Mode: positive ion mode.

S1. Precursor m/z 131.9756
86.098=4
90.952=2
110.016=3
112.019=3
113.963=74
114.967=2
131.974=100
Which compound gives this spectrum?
Likely inorganic or metal-containing ion. Confidence 0.80. tR 601 s.

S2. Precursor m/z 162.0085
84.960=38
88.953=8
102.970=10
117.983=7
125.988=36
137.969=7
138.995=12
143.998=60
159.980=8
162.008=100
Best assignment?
Likely inorganic or metal-containing ion. Confidence 0.80. tR 600 s.

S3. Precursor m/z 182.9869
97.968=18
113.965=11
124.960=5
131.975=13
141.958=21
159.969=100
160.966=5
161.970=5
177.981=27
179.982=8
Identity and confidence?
Likely inorganic or metal-containing ion. Confidence 0.80. tR 601 s.

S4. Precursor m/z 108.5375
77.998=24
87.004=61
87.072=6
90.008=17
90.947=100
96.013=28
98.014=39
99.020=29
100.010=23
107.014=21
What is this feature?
Likely inorganic or metal-containing ion. A better scan would help confirm this. Confidence 0.74. tR 601 s.

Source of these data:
Mass spectrometer: maXis
Study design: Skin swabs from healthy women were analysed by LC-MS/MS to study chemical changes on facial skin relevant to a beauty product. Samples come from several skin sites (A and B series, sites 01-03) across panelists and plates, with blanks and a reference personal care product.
Method: C18 reverse phase, ESI positive, maXis
Run type: blank
Title: Shiseido skin samples
